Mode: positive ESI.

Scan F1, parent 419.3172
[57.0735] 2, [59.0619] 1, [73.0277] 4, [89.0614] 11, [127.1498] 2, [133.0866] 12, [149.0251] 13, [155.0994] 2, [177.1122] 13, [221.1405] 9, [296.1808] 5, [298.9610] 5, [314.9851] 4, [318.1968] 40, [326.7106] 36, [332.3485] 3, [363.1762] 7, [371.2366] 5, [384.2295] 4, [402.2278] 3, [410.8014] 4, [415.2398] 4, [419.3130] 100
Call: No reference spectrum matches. Formula: undetermined. Low-mass fragments fit 133.0866 C6H13O3+, 73.0277 C3H5O2+. Possible markers: 133.0866 (polyethylene glycol unit). Elutes at 1.4 min.

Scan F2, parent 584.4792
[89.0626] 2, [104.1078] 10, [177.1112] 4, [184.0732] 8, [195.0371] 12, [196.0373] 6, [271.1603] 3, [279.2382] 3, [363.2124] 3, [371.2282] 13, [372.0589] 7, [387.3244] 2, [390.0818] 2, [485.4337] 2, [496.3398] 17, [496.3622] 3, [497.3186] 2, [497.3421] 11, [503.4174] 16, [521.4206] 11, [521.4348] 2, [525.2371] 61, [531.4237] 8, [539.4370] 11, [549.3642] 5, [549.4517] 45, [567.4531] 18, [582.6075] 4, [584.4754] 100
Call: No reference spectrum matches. Formula: undetermined. Mass differences fit NH3 to 567.4531. Low-mass fragments fit 104.1078 C5H14NO+. Possible markers: 104.1078 (choline). Elutes at 1.6 min.

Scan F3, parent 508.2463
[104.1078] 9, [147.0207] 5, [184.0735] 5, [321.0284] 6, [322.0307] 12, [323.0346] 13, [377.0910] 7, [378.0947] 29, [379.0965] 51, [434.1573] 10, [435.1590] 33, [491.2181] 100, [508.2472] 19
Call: Best ion formula, uncertain: C23H42NO7P2+. What was isolated is the M+2 isotope of that ion. Estimated probability 0.57. Elutes at 2.3 min.

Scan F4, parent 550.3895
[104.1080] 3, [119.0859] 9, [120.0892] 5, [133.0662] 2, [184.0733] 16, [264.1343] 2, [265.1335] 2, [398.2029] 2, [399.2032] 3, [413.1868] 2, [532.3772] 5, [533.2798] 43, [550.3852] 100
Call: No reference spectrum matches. Formula: undetermined. Low-mass fragments fit 119.0859 C9H11+, 104.1080 C5H14NO+. Elutes at 2.7 min.

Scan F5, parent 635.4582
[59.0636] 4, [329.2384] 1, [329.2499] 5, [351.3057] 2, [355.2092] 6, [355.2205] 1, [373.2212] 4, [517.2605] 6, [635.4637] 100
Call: Best ion formula, uncertain: C36H68KO6+. This ion alone may not settle the call. Elutes at 3.3 min.

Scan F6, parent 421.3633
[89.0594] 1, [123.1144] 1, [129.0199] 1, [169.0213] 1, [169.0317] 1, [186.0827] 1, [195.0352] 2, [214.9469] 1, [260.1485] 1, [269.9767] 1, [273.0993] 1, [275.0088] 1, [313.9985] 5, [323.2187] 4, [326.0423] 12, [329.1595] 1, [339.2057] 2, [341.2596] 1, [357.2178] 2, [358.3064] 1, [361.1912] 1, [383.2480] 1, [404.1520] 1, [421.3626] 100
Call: The ion is C25H50NaO3+. This ion alone may not settle the call. Elutes at 3.3 min.

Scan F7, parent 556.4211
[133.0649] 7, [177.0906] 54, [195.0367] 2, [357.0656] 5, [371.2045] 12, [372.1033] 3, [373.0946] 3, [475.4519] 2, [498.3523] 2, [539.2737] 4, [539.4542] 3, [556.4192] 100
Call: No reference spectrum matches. Ranked ion formulas (unconfirmed): C31H58NO7+ 0.17. Elutes at 3.7 min.

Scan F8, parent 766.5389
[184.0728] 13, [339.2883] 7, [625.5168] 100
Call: The ion is C43H77NO8P+. Elutes at 6.6 min.

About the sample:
Organism: Homo sapiens
Treatment: before aromatase inhibitor therapy
Clinical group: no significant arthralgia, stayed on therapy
Material: serum
Time: baseline
Method: positive mode
Project: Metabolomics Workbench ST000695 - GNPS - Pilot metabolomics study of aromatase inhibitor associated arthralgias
